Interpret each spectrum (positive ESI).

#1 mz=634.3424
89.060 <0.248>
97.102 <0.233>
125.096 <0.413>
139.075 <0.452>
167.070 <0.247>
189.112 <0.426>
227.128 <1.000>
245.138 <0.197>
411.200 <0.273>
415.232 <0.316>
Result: Assigned ions: 415.232 C21H35O8+, 411.200 C21H31O8+, 227.128 C12H19O4+, 189.112 C9H17O4+, 139.075 C8H11O2+, 89.060 C4H9O2+. Tentative composition C30H52NO13+. Confidence 0.69. Elutes at 271 s.

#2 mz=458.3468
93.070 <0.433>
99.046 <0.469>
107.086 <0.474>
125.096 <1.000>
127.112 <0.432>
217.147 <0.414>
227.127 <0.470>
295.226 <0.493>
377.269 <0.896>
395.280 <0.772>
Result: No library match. Candidate ion formulas, none certain: C25H48NO6+, score 0.62. Assuming C25H48NO6+: fragment formulas: 395.280 C23H39O5+, 377.269 C23H37O4+, 295.226 C18H31O3+, 107.086 C8H11+. Elutes at 253 s.

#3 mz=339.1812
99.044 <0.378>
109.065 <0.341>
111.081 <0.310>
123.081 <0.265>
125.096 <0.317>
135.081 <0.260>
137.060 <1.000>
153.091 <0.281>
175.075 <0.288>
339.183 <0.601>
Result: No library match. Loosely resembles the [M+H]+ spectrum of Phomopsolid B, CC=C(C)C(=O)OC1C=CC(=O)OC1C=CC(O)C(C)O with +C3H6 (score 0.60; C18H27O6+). Candidate ion formulas, none certain: C19H23N4O2+, score 0.60; C18H27O6+, score 0.40. If right, neutral C19H22N4O2, [M+H]+. Assuming C19H23N4O2+: fragments: 137.060 C8H9O2+, 111.081 C7H11O+, 109.065 C7H9O+, 99.044 C5H7O2+. Elutes at 185 s.

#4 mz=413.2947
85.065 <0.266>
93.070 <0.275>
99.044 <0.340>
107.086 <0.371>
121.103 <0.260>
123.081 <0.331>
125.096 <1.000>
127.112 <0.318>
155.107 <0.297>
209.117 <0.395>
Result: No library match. No confident formula. Fragments with one fitting formula: 127.112 C8H15O+, 107.086 C8H11+, 99.044 C5H7O2+, 93.070 C7H9+, 85.065 C5H9O+. Elutes at 185 s.

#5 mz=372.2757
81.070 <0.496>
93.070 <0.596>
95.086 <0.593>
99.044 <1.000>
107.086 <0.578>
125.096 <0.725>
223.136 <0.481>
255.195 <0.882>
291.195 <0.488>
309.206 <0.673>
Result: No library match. Candidate ion formulas, none certain: C20H38NO5+, score 0.39. Fragments with one fitting formula: 107.086 C8H11+, 99.044 C5H7O2+, 95.086 C7H11+, 93.070 C7H9+, 81.070 C6H9+. Elutes at 225 s.

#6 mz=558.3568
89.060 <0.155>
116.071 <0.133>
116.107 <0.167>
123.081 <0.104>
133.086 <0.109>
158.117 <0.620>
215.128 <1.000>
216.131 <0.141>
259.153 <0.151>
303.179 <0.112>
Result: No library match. No confident formula. Fragments with one fitting formula: 158.117 C8H16NO2+, 133.086 C6H13O3+, 116.107 C6H14NO+, 116.071 C5H10NO2+, 89.060 C4H9O2+. Commonly read as 89.060 (polyethylene glycol unit), though other structures fit. Elutes at 206 s.

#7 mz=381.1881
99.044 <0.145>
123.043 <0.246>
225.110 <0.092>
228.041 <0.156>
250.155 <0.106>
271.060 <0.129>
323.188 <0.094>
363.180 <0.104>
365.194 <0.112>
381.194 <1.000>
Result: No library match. No confident formula. Fragments with one fitting formula: 99.044 C5H7O2+. Elutes at 170 s.

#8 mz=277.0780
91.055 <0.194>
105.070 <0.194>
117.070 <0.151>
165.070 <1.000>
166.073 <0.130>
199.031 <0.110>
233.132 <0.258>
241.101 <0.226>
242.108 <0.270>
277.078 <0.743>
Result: Fragments: 241.101 C19H13+, 165.070 C13H9+, 105.070 C8H9+, 91.055 C7H7+. [M+H-H2O]+ of C19H15ClO; best candidate, uncertain: (2-Chlorophenyl)diphenylmethanol, OC(c1ccccc1)(c1ccccc1)c1ccccc1Cl. Likely class: Triphenyl compounds. Confidence 0.67. Elutes at 244 s.
Structure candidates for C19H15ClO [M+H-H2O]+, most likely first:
  (2-Chlorophenyl)diphenylmethanol, OC(c1ccccc1)(c1ccccc1)c1ccccc1Cl: 0.67
  (4-chlorophenyl)-diphenylmethanol, OC(c1ccccc1)(c1ccccc1)c1ccc(Cl)cc1: 0.03
  not listed: 0.30

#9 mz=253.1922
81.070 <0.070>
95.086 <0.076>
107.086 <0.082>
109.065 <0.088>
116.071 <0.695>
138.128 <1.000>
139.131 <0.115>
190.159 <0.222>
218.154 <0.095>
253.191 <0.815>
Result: Peaks explained: 218.154 C14H20NO+, 190.159 C13H20N+, 138.128 C9H16N+, 116.071 C5H10NO2+, 109.065 C7H9O+, 107.086 C8H11+. Tentative composition C14H25N2O2+. Confidence 0.66. Elutes at 203 s.

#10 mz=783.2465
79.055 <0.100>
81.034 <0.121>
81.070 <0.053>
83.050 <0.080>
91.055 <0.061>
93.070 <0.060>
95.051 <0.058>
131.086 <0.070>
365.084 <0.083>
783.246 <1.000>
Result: Main product ions: 365.084 C15H18NaO9+, 81.034 C5H5O+, 79.055 C6H7+. Ion C37H44NaO17+, likely [M+Na]+ of C37H44O17; structure open. Elutes at 194 s.

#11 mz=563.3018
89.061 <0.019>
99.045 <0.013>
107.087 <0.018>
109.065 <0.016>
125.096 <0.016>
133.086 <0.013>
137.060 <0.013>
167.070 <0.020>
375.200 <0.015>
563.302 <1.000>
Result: Tentative composition C25H48NaO12+. This ion alone may not settle the call. Elutes at 207 s.

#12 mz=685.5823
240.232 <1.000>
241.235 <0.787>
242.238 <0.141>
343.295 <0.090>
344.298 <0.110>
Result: Tentative composition C38H77N4O6+. This ion alone may not settle the call. Elutes at 257 s.

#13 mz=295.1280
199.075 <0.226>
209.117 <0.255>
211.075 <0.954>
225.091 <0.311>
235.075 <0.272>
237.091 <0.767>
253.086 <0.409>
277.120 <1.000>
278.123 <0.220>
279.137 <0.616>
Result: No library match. No confident formula. Elutes at 145 s.

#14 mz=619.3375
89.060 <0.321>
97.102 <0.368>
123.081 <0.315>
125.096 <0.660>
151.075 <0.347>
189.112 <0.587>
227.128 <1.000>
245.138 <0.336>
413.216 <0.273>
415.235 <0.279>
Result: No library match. No confident formula. Fragments with one fitting formula: 97.102 C7H13+, 89.060 C4H9O2+. Commonly read as 89.060 (polyethylene glycol unit), though other structures fit. Elutes at 267 s.

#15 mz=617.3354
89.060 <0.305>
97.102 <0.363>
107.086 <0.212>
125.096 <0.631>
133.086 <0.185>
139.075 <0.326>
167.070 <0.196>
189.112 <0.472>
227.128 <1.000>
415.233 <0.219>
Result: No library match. Candidate ion formulas, none certain: C31H53O10S+, score 0.13. Fragments with one fitting formula: 133.086 C6H13O3+, 107.086 C8H11+, 97.102 C7H13+, 89.060 C4H9O2+. Commonly read as 133.086 (polyethylene glycol unit), 89.060 (polyethylene glycol unit), though other structures fit. Elutes at 271 s.

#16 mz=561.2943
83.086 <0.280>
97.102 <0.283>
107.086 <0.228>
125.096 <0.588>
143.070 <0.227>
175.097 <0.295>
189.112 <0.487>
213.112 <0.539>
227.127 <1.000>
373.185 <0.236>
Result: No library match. No confident formula. Fragments with one fitting formula: 143.070 C7H11O3+, 107.086 C8H11+, 97.102 C7H13+, 83.086 C6H11+. Elutes at 265 s.

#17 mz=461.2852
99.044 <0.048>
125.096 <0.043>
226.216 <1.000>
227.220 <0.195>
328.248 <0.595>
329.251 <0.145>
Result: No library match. Candidate ion formulas, none certain: C22H41N2O8+, score 0.25. Elutes at 255 s.

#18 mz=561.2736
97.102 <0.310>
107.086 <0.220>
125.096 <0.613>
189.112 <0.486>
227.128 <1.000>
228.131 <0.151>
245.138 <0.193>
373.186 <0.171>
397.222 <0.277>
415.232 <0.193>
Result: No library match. Candidate ion formulas, none certain: C27H45O10S+, score 0.48. Fragments with one fitting formula: 107.086 C8H11+, 97.102 C7H13+. Elutes at 268 s.

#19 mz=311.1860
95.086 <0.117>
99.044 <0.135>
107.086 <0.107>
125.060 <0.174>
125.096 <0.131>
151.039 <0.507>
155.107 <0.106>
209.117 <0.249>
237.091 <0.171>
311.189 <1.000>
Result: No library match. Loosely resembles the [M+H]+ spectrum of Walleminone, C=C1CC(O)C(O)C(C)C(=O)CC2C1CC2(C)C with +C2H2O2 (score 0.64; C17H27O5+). Candidate ion formulas, none certain: C17H27O5+, score 0.43. Fragments with one fitting formula: 125.060 C7H9O2+, 107.086 C8H11+, 99.044 C5H7O2+, 95.086 C7H11+. Elutes at 169 s.

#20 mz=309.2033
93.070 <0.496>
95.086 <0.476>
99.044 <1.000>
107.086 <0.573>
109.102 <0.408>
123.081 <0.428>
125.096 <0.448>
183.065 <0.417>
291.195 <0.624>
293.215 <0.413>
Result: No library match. Candidate ion formulas, none certain: C16H30NaO4+, score 0.19. Fragments with one fitting formula: 109.102 C8H13+, 107.086 C8H11+, 99.044 C5H7O2+, 95.086 C7H11+, 93.070 C7H9+. Elutes at 262 s.

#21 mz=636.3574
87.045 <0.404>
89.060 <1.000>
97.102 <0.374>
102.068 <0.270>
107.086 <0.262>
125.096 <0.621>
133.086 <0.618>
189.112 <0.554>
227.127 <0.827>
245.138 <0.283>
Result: Peaks explained: 227.127 C12H19O4+, 133.086 C6H13O3+, 89.060 C4H9O2+. Tentative composition C30H54NO13+. Elutes at 269 s.

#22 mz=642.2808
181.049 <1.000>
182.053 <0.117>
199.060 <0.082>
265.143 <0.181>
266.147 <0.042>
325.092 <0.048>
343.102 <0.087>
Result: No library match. Candidate ion formulas, none certain: C36H40N3O8+, score 0.12. Elutes at 180 s.

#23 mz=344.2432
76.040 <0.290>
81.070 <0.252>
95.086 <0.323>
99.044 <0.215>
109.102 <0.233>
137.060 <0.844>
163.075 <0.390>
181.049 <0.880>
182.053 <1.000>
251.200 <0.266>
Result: Ion formula C18H34NO5+; adduct and structure open. This ion alone may not settle the call. Confidence 0.98. Elutes at 173 s.

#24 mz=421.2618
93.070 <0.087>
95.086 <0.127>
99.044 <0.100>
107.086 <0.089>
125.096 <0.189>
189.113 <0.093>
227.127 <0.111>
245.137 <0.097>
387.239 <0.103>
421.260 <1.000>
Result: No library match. No confident formula. Fragments with one fitting formula: 107.086 C8H11+, 99.044 C5H7O2+, 95.086 C7H11+, 93.070 C7H9+. Elutes at 235 s.

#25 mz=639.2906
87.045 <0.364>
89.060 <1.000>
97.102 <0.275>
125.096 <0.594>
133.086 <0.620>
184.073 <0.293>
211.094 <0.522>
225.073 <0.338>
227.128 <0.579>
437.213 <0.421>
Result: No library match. No confident formula. Fragments with one fitting formula: 133.086 C6H13O3+, 97.102 C7H13+, 89.060 C4H9O2+, 87.045 C4H7O2+. Commonly read as 133.086 (polyethylene glycol unit), 89.060 (polyethylene glycol unit), though other structures fit. Elutes at 271 s.

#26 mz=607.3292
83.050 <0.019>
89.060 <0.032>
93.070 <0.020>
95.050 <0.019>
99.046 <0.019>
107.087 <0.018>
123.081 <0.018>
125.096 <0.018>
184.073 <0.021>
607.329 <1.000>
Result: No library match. No confident formula. Fragments with one fitting formula: 95.050 C6H7O+, 93.070 C7H9+, 89.060 C4H9O2+. Commonly read as 89.060 (polyethylene glycol unit), though other structures fit. Elutes at 209 s.

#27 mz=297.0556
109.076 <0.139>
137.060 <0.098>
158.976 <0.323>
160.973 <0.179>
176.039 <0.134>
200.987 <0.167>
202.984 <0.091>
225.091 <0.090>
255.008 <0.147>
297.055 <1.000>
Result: Main product ions: 200.987 C9H7Cl2O+, 158.976 C7H5Cl2+. Likely imazalil, C=CCOC(Cn1ccnc1)c1ccc(Cl)cc1Cl (C14H14Cl2N2O, [M+H]+). Confidence 0.88. Elutes at 220 s.
Structure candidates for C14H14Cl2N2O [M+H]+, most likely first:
  imazalil, C=CCOC(Cn1ccnc1)c1ccc(Cl)cc1Cl: 0.88
  not listed: 0.12

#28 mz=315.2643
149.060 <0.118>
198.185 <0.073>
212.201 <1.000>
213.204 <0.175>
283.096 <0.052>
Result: Peaks explained: 212.201 C13H26NO+, 149.060 C9H9O2+. [M+H]+ of C17H34N2O3; best candidate, uncertain: 2-[3-(decanoylamino)propyl-dimethylazaniumyl]acetate, CCCCCCCCCC(=O)NCCC[N+](C)(C)CC(=O)[O-]. Confidence 0.66. Elutes at 226 s.
Structure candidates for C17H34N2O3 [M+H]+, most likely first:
  2-[3-(decanoylamino)propyl-dimethylazaniumyl]acetate, CCCCCCCCCC(=O)NCCC[N+](C)(C)CC(=O)[O-]: 0.66
  not listed: 0.34

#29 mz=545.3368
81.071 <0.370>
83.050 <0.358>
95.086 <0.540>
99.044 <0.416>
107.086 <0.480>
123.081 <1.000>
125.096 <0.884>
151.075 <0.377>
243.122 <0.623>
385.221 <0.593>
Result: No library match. No confident formula. Fragments with one fitting formula: 107.086 C8H11+, 99.044 C5H7O2+, 95.086 C7H11+, 83.050 C5H7O+. Elutes at 273 s.

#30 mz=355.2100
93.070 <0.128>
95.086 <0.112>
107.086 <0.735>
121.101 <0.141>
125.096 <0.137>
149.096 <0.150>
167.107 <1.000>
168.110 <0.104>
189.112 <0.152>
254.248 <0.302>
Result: Assigned ions: 167.107 C10H15O2+, 107.086 C8H11+. Ion C19H31O6+, likely [M+H]+ of C19H30O6; structure open. Confidence 0.85. Elutes at 265 s.

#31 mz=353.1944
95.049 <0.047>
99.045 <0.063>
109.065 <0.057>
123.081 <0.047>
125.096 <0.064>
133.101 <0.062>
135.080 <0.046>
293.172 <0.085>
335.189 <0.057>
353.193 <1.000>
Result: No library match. No confident formula. Fragments with one fitting formula: 135.080 C9H11O+, 133.101 C10H13+, 109.065 C7H9O+, 99.045 C5H7O2+, 95.049 C6H7O+. Elutes at 156 s.

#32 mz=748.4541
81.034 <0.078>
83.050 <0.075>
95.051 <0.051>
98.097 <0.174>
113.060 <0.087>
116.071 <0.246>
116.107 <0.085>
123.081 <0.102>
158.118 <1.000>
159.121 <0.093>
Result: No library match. No confident formula. Fragments with one fitting formula: 158.118 C8H16NO2+, 116.107 C6H14NO+, 116.071 C5H10NO2+, 113.060 C6H9O2+, 98.097 C6H12N+, 83.050 C5H7O+, 81.034 C5H5O+. Elutes at 203 s.

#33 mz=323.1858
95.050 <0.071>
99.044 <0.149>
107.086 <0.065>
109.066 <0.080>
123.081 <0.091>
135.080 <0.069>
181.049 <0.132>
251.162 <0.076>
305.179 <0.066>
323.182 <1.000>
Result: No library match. Candidate ion formulas, none certain: C18H27O5+, score 0.78. If right, neutral C18H26O5, [M+H]+. Assuming C18H27O5+: fragment formulas: 181.049 C9H9O4+, 99.044 C5H7O2+, 95.050 C6H7O+. Elutes at 192 s.

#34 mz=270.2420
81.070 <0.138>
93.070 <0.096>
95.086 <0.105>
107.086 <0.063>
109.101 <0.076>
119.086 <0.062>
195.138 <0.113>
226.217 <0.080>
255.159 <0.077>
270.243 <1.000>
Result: Peaks explained: 226.217 C14H28NO+, 109.101 C8H13+, 107.086 C8H11+, 95.086 C7H11+, 93.070 C7H9+, 81.070 C6H9+. Tentative composition C16H32NO2+. Confidence 0.77. Elutes at 252 s.

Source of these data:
Organism or sample type: Homo sapiens
MS platform: Q Exactive
Run details: material: skin swab
Dataset: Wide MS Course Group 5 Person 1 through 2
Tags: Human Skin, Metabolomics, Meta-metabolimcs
